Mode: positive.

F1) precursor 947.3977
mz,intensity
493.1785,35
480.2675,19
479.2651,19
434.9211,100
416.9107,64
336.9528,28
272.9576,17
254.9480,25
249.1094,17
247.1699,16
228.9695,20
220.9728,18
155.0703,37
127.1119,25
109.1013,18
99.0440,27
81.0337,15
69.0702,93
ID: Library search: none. No confident formula. Fragments with one fitting formula: 155.0703 C8H11O3+, 127.1119 C8H15O+, 109.1013 C8H13+, 81.0337 C5H5O+, 69.0702 C5H9+. RT 4.0 min.

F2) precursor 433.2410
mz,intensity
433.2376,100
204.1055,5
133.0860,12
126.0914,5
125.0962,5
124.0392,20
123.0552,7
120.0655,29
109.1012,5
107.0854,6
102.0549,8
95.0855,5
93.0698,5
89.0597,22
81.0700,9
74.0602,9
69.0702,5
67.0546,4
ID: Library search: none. No confident formula. Fragments with one fitting formula: 133.0860 C6H13O3+, 126.0914 C7H12NO+, 125.0962 C8H13O+, 120.0655 C4H10NO3+, 109.1012 C8H13+, 107.0854 C8H11+, 102.0549 C4H8NO2+, 95.0855 C7H11+, 93.0698 C7H9+, 89.0597 C4H9O2+, 81.0700 C6H9+, 74.0602 C3H8NO+, 69.0702 C5H9+, 67.0546 C5H7+. Possible markers: 133.0860 (polyethylene glycol unit), 89.0597 (polyethylene glycol unit). RT 4.0 min.

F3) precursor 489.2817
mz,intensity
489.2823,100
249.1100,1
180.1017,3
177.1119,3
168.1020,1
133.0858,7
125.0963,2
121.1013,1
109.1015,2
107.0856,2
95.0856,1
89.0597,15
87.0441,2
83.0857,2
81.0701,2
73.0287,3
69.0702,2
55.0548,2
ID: Best ion formula, uncertain: C26H42NaO7+. Confidence 0.57. RT 4.0 min.
Peak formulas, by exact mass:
- 55.0548 C4H7+
- 69.0702 C5H9+
- 73.0287 C3H5O2+
- 81.0701 C6H9+
- 83.0857 C6H11+
- 87.0441 C4H7O2+
- 95.0856 C7H11+
- 107.0856 C8H11+
- 109.1015 C8H13+
- 121.1013 C9H13+
- 125.0963 C8H13O+
- 249.1100 C12H18NaO4+
- 489.2823 C26H42NaO7+ (precursor)

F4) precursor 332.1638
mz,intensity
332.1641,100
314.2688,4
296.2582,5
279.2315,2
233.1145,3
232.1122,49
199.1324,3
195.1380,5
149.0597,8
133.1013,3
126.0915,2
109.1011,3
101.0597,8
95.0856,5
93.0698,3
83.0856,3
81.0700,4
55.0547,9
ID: Best ion formula, uncertain: C22H22NO2+. This scan alone may not settle the call. Confidence 0.69. RT 4.0 min.
Peak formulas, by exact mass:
- 55.0547 C4H7+
- 81.0700 C6H9+
- 83.0856 C6H11+
- 93.0698 C7H9+
- 95.0856 C7H11+
- 101.0597 C5H9O2+
- 109.1011 C8H13+
- 126.0915 C7H12NO+
- 133.1013 C10H13+
- 149.0597 C9H9O2+
- 232.1122 C17H14N+
- 332.1641 C22H22NO2+ (precursor)
Ranked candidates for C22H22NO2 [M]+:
- 5-(3,5-diphenylpyridin-1-ium-1-yl)pentanoic acid, O=C(O)CCCC[n+]1cc(-c2ccccc2)cc(-c2ccccc2)c1 (31%)
- O=C(O)CCCC[n+]1ccc(C=Cc2cccc3ccccc23)cc1 (in silico) (4%)
- other (65%)

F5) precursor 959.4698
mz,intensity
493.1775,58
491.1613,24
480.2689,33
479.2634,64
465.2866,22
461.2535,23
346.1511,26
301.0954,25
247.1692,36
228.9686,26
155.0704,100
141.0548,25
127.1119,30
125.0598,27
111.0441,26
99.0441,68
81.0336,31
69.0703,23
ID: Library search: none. No confident formula. Fragments with one fitting formula: 155.0704 C8H11O3+, 141.0548 C7H9O3+, 127.1119 C8H15O+, 125.0598 C7H9O2+, 81.0336 C5H5O+, 69.0703 C5H9+. RT 4.0 min.

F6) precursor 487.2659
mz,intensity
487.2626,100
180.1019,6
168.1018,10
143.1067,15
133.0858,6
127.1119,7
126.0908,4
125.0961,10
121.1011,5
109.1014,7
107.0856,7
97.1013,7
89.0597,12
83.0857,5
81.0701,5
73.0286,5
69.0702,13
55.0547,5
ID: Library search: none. Candidate ion formulas, none certain: C23H39N2O9+, score 0.16. Fragments with one fitting formula: 143.1067 C8H15O2+, 127.1119 C8H15O+, 121.1011 C9H13+, 109.1014 C8H13+, 107.0856 C8H11+, 97.1013 C7H13+, 89.0597 C4H9O2+, 83.0857 C6H11+, 81.0701 C6H9+, 73.0286 C3H5O2+, 69.0702 C5H9+, 55.0547 C4H7+. Possible markers: 89.0597 (polyethylene glycol unit). RT 4.0 min.

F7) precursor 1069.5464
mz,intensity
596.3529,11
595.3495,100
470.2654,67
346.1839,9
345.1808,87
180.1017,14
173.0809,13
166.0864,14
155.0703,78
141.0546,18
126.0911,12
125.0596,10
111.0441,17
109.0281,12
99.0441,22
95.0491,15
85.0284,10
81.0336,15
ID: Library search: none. No confident formula. Fragments with one fitting formula: 155.0703 C8H11O3+, 111.0441 C6H7O2+, 99.0441 C5H7O2+, 85.0284 C4H5O2+, 81.0336 C5H5O+. RT 4.0 min.

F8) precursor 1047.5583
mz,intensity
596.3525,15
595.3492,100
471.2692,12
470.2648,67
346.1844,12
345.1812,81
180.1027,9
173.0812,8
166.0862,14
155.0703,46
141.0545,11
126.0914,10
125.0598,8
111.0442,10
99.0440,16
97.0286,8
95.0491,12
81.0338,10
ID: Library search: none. No confident formula. Fragments with one fitting formula: 155.0703 C8H11O3+, 126.0914 C7H12NO+, 125.0598 C7H9O2+, 111.0442 C6H7O2+, 97.0286 C5H5O2+, 81.0338 C5H5O+. RT 4.0 min.

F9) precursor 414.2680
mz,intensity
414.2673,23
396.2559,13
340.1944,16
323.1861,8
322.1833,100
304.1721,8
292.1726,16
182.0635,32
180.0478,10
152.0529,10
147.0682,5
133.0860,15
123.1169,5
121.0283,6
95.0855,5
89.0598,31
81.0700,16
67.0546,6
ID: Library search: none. No confident formula. Fragments with one fitting formula: 133.0860 C6H13O3+, 123.1169 C9H15+, 95.0855 C7H11+, 89.0598 C4H9O2+, 81.0700 C6H9+, 67.0546 C5H7+. Possible markers: 89.0598 (polyethylene glycol unit). RT 4.0 min.

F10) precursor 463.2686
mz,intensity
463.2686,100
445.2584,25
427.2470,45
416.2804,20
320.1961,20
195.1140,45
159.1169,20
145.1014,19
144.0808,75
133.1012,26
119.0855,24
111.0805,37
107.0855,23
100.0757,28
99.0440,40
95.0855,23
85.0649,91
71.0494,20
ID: Best ion formula, uncertain: C26H39O7+. Confidence 0.65. RT 4.0 min.
Peak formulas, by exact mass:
- 71.0494 C4H7O+
- 85.0649 C5H9O+
- 95.0855 C7H11+
- 99.0440 C5H7O2+
- 107.0855 C8H11+
- 111.0805 C7H11O+
- 119.0855 C9H11+
- 133.1012 C10H13+
- 145.1014 C11H13+
- 159.1169 C12H15+
- 427.2470 C26H35O5+
- 445.2584 C26H37O6+
- 463.2686 C26H39O7+ (precursor)

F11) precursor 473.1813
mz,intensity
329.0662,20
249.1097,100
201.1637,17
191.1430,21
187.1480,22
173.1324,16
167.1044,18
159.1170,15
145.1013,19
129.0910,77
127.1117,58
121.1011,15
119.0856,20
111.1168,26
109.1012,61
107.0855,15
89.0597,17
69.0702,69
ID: Best ion formula, uncertain: C20H34NaO9S+. This ion alone may not settle the call. Confidence 0.52. RT 4.0 min.
Peak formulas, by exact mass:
- 69.0702 C5H9+
- 89.0597 C4H9O2+
- 107.0855 C8H11+
- 109.1012 C8H13+
- 111.1168 C8H15+
- 119.0856 C9H11+
- 121.1011 C9H13+
- 127.1117 C8H15O+
- 129.0910 C7H13O2+
- 145.1013 C11H13+
- 159.1170 C12H15+
- 167.1044 C8H16NaO2+
- 173.1324 C13H17+
- 187.1480 C14H19+
- 191.1430 C13H19O+
- 201.1637 C15H21+
- 249.1097 C12H18NaO4+
- 329.0662 C12H18NaO7S+

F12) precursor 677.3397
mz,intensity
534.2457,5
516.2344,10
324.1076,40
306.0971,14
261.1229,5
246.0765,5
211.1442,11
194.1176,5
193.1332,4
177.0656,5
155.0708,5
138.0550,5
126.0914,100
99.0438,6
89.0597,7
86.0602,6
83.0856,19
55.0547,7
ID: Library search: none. No confident formula. Fragments with one fitting formula: 155.0708 C8H11O3+, 126.0914 C7H12NO+, 89.0597 C4H9O2+, 86.0602 C4H8NO+, 83.0856 C6H11+, 55.0547 C4H7+. RT 4.1 min.

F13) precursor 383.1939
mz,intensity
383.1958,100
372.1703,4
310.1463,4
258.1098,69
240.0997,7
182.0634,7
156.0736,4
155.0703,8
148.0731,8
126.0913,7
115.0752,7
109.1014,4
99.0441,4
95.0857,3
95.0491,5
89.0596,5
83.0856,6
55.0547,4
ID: Ion C20H28N2NaO4+, likely [M+Na]+ of C20H28N2O4; structure open. Confidence 0.71. RT 4.1 min.
Peak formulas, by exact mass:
- 55.0547 C4H7+
- 83.0856 C6H11+
- 95.0491 C6H7O+
- 95.0857 C7H11+
- 99.0441 C5H7O2+
- 109.1014 C8H13+
- 115.0752 C6H11O2+
- 126.0913 C7H12NO+
- 148.0731 C7H11NNaO+
- 155.0703 C8H11O3+
- 240.0997 C13H15NNaO2+
- 258.1098 C13H17NNaO3+
- 383.1958 C20H28N2NaO4+ (precursor)

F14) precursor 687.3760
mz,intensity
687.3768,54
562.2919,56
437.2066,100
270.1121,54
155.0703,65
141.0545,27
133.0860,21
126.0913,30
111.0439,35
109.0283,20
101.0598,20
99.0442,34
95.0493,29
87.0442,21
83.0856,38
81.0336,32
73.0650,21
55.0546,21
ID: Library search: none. No confident formula. Fragments with one fitting formula: 133.0860 C6H13O3+, 101.0598 C5H9O2+, 99.0442 C5H7O2+, 95.0493 C6H7O+, 87.0442 C4H7O2+, 83.0856 C6H11+, 81.0336 C5H5O+, 73.0650 C4H9O+, 55.0546 C4H7+. Possible markers: 133.0860 (polyethylene glycol unit). RT 4.1 min.

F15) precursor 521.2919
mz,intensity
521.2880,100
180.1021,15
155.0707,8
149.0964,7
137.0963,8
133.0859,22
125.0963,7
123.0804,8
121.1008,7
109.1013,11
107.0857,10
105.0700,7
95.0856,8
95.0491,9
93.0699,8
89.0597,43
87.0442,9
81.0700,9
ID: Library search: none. No confident formula. Fragments with one fitting formula: 155.0707 C8H11O3+, 149.0964 C10H13O+, 137.0963 C9H13O+, 125.0963 C8H13O+, 121.1008 C9H13+, 109.1013 C8H13+, 107.0857 C8H11+, 105.0700 C8H9+, 95.0856 C7H11+, 93.0699 C7H9+, 89.0597 C4H9O2+, 87.0442 C4H7O2+, 81.0700 C6H9+. Possible markers: 89.0597 (polyethylene glycol unit). RT 4.2 min.

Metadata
Sample origin: Homo sapiens
Acquired on: Q Exactive
Study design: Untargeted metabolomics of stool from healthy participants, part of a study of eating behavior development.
Extract: ethanol-water (9:1)
Clinical group: healthy
Method: C18 RP-UHPLC, Q Exactive, positive mode
Material: stool
Project: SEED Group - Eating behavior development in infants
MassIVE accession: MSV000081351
